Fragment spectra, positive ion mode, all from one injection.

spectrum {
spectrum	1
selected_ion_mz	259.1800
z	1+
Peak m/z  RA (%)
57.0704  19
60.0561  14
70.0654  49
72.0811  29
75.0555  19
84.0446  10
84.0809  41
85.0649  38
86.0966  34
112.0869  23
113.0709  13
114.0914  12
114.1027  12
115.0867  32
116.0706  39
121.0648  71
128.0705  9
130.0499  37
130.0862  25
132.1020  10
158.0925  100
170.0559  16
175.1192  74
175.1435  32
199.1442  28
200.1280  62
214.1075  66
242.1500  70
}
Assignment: Low-mass fragments fit 115.0867 C5H11N2O+, 113.0709 C5H9N2O+, 86.0966 C5H12N+, 84.0809 C5H10N+, 84.0446 C4H6NO+, 75.0555 C2H7N2O+, 72.0811 C4H10N+, 70.0654 C4H8N+, 57.0704 C4H9+. RT = 43 s

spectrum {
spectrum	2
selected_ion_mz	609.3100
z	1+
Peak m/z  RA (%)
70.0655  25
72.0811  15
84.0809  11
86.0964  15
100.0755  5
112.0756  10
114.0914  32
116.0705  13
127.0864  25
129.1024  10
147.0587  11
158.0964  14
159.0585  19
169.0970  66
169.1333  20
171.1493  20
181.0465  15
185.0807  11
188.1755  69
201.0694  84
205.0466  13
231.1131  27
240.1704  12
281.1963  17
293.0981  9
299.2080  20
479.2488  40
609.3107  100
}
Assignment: Low-mass fragments fit 158.0964 C11H12N+, 116.0705 C5H10NO2+, 86.0964 C5H12N+, 84.0809 C5H10N+, 72.0811 C4H10N+, 70.0655 C4H8N+. RT = 108 s

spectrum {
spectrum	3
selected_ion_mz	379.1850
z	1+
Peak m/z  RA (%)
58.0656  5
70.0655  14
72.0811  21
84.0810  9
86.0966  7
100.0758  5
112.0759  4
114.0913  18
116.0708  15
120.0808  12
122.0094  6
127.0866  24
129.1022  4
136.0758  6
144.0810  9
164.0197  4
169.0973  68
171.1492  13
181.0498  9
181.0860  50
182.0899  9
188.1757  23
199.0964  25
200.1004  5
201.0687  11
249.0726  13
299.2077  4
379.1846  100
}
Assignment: Low-mass fragments fit 144.0810 C10H10N+, 120.0808 C8H10N+, 116.0708 C5H10NO2+, 86.0966 C5H12N+, 84.0810 C5H10N+, 72.0811 C4H10N+, 70.0655 C4H8N+, 58.0656 C3H8N+. Candidate ion formulas, none certain: C19H27N2O6+, score 0.12. RT = 88 s

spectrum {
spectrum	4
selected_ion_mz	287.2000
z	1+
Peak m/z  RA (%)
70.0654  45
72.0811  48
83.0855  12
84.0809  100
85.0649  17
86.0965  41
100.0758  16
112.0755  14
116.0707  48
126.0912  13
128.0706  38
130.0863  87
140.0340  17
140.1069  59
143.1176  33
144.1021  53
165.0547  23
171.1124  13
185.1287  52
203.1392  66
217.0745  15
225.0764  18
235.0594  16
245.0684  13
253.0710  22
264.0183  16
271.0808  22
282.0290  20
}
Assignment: Possibly a dimer of the ion at 144.1021. Low-mass fragments fit 86.0965 C5H12N+, 84.0809 C5H10N+, 83.0855 C6H11+, 72.0811 C4H10N+, 70.0654 C4H8N+. RT = 57 s

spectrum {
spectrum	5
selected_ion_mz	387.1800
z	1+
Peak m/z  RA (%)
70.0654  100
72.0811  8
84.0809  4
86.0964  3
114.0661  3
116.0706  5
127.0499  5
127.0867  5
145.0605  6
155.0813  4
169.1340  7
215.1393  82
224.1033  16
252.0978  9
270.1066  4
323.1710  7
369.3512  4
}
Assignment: Low-mass fragments fit 169.1340 C9H17N2O+, 145.0605 C5H9N2O3+, 127.0499 C5H7N2O2+, 72.0811 C4H10N+, 70.0654 C4H8N+. RT = 44 s

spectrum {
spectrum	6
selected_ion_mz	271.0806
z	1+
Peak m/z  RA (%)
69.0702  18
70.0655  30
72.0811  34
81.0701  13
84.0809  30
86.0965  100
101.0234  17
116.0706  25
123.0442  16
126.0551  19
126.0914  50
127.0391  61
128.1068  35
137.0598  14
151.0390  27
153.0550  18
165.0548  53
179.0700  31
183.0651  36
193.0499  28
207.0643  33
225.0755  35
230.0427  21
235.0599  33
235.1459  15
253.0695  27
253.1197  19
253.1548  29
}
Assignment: Losses from the precursor: H2O to 253.0695, 2 H2O to 235.0599, CH2O2 to 225.0755, CH2O2 + H2O to 207.0643. Low-mass fragments fit 153.0550 C8H9O3+, 116.0706 C5H10NO2+, 101.0234 C4H5O3+, 84.0809 C5H10N+, 81.0701 C6H9+, 70.0655 C4H8N+, 69.0702 C5H9+. RT = 40 s

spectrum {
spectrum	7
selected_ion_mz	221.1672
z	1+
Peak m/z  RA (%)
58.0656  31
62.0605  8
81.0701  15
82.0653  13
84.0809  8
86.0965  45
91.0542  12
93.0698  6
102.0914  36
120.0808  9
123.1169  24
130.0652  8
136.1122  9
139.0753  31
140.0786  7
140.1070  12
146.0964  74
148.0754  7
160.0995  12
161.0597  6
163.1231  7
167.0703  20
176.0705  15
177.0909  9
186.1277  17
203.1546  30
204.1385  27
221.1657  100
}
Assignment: Low-mass fragments fit 86.0965 C5H12N+, 62.0605 C2H8NO+, 58.0656 C3H8N+. RT = 100 s

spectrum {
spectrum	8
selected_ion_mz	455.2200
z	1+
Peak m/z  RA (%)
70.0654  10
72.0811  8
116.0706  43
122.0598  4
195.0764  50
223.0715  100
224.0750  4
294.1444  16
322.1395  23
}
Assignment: Low-mass fragments fit 116.0706 C5H10NO2+, 72.0811 C4H10N+, 70.0654 C4H8N+. Candidate ion formulas, none certain: C22H35N2O6S+, score 0.12. RT = 91 s

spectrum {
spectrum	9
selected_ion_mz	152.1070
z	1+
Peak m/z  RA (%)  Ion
56.9652  2
67.0546  1  C5H7+
79.0544  1  C6H7+
81.0701  2  C6H9+
91.0539  1  C7H7+
93.0700  2  C7H9+
95.0492  3  C6H7O+
95.0855  1  C7H11+
96.0444  1  C5H6NO+
105.0698  1  C8H9+
107.0492  2  C7H7O+
107.0855  2  C8H11+
109.0523  6  C6H7NO+•
109.0645  3  C7H9O+
109.1011  1  C8H13+
110.0363  1
110.0600  1  C6H8NO+
111.0441  2
111.0805  1  C7H11O+
123.0804  3  C8H11O+
125.0598  1
130.0094  1
134.0595  1
135.0804  1  C9H11O+
139.0573  1
146.0595  1
152.1070  100  C9H14NO+ precursor
}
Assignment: C9H14NO+; most likely C9H13NO as [M+H]+. No structure assigned. Estimated probability 0.90. RT = 97 s

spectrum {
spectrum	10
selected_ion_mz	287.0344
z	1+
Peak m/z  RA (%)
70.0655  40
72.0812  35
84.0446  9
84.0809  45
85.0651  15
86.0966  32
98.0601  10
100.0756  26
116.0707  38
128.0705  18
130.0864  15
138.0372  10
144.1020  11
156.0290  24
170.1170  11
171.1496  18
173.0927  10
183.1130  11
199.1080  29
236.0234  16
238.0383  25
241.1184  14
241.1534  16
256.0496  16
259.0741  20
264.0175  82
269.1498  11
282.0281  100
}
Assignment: Low-mass fragments fit 86.0966 C5H12N+, 85.0651 C5H9O+, 84.0809 C5H10N+, 84.0446 C4H6NO+, 72.0812 C4H10N+, 70.0655 C4H8N+. RT = 42 s

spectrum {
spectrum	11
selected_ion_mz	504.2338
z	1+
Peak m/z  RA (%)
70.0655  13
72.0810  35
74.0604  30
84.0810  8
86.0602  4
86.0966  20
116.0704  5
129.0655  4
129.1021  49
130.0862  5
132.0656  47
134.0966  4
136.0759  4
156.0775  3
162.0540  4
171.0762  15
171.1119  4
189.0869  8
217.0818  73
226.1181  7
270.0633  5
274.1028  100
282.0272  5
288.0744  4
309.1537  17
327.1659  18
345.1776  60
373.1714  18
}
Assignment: Low-mass fragments fit 171.0762 C7H11N2O3+, 132.0656 C5H10NO3+, 86.0966 C5H12N+, 84.0810 C5H10N+, 74.0604 C3H8NO+, 72.0810 C4H10N+, 70.0655 C4H8N+. RT = 41 s

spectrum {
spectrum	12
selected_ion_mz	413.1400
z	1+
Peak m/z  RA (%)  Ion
70.0654  18  C4H8N+
72.0812  4
76.0218  14
84.0808  6  C5H10N+
86.0965  3
116.0706  71  C5H10NO2+
125.0597  4
136.0619  4
153.0546  54  C8H9O3+
156.0478  19
162.0554  3
195.0651  47  C10H11O4+
202.0531  44
213.1242  7  C10H17N2O3+
219.0799  100  C14H9N3+•
220.0826  4
321.0861  4
}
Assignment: [M+H]+ of C15H20N6O8; best candidate, uncertain: N6-Threonylcarbamoyladenosine, CC(O)C(NC(=O)Nc1ncnc2c1ncn2C1OC(CO)C(O)C1O)C(=O)O. Class: Purine nucleosides. This scan alone may not settle the call. Estimated probability 0.64. RT = 91 s.
Possible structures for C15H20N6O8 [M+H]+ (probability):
  0.64 N6-Threonylcarbamoyladenosine, CC(O)C(NC(=O)Nc1ncnc2c1ncn2C1OC(CO)C(O)C1O)C(=O)O
  0.36 other

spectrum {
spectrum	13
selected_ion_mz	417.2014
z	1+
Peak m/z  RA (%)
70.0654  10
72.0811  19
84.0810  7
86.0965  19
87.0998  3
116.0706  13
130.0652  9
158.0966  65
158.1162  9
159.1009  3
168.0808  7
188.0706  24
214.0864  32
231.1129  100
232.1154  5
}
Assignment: Low-mass fragments fit 158.0966 C11H12N+, 130.0652 C9H8N+, 116.0706 C5H10NO2+, 86.0965 C5H12N+, 84.0810 C5H10N+, 72.0811 C4H10N+, 70.0654 C4H8N+. Candidate ion formulas, none certain: C22H29N2O6+, score 0.35. RT = 109 s

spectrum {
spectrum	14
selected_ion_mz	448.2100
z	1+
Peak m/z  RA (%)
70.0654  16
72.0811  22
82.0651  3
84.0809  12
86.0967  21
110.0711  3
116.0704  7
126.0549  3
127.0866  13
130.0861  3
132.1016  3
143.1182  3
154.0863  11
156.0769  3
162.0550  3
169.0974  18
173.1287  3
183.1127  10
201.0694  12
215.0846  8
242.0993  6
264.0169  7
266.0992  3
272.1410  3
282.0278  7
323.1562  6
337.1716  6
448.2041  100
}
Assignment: Low-mass fragments fit 143.1182 C7H15N2O+, 116.0704 C5H10NO2+, 86.0967 C5H12N+, 84.0809 C5H10N+, 82.0651 C5H8N+, 72.0811 C4H10N+, 70.0654 C4H8N+. Candidate ion formulas, none certain: C19H34N3O7S+, score 0.13. RT = 41 s

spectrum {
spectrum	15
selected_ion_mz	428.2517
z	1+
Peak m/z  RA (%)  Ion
70.0654  10  C4H8N+
72.0811  54  C4H10N+
84.0809  5  C5H10N+
86.0966  6  C5H12N+
116.0706  29  C5H10NO2+
128.0707  3
129.1022  100  C6H13N2O+
150.0773  3
157.0972  38  C7H13N2O2+
183.1492  5  C10H19N2O+
211.1441  4  C11H19N2O2+
214.1187  48  C9H16N3O3+
241.1410  12  C8H21N2O6+
242.1441  4
267.1814  7
285.1917  41  C13H25N4O3+
313.1864  17  C14H25N4O4+
}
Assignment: [M+H]+ of C19H33N5O6; a weak lead is CC(C)C(NC(=O)CN)C(=O)NCC(=O)NC(C(=O)N1CCCC1C(=O)O)C(C)C or something close to it. Class: Polypeptides. Estimated probability 0.59. RT = 113 s.
Possible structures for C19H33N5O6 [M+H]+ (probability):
  0.59 CC(C)C(NC(=O)CN)C(=O)NCC(=O)NC(C(=O)N1CCCC1C(=O)O)C(C)C
  0.41 other

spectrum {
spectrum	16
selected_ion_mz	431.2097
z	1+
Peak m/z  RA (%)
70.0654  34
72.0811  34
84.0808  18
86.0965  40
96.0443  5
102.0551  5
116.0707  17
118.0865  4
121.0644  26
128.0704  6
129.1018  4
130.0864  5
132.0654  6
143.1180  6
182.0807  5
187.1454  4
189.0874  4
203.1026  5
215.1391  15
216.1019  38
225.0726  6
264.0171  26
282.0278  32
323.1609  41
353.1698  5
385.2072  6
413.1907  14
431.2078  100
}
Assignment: Low-mass fragments fit 132.0654 C5H10NO3+, 118.0865 C5H12NO2+, 116.0707 C5H10NO2+, 102.0551 C4H8NO2+, 86.0965 C5H12N+, 84.0808 C5H10N+, 72.0811 C4H10N+, 70.0654 C4H8N+. RT = 43 s

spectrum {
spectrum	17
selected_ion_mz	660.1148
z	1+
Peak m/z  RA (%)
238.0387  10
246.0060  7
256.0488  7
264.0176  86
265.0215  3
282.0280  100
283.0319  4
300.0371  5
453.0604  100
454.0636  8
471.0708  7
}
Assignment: Candidate ion formulas, none certain: C25H30N3O14S2+, score 0.08. RT = 98 s

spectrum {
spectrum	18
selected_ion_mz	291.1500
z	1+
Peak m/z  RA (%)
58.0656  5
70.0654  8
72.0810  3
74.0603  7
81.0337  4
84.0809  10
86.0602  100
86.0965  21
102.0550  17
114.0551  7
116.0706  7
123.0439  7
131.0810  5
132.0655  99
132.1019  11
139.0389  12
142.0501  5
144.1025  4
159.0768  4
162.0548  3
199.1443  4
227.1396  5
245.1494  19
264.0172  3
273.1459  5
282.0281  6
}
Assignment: Low-mass fragments fit 132.0655 C5H10NO3+, 116.0706 C5H10NO2+, 114.0551 C5H8NO2+, 102.0550 C4H8NO2+, 86.0965 C5H12N+, 86.0602 C4H8NO+, 84.0809 C5H10N+, 74.0603 C3H8NO+, 70.0654 C4H8N+, 58.0656 C3H8N+. RT = 48 s

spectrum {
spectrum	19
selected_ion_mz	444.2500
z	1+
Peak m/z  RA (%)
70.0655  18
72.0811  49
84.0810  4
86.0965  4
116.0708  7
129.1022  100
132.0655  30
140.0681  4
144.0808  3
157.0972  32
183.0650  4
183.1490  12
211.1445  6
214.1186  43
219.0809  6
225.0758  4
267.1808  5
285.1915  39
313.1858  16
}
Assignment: Low-mass fragments fit 132.0655 C5H10NO3+, 116.0708 C5H10NO2+, 72.0811 C4H10N+, 70.0655 C4H8N+. RT = 83 s

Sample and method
Source: Homo sapiens
MS platform: Q Exactive
This injection: clinical group: healthy; method: C18 positive ESI, Q Exactive; extract: ethanol-water (9:1); material: feces
Data set: Amerindians UrbanizationGradient
MassIVE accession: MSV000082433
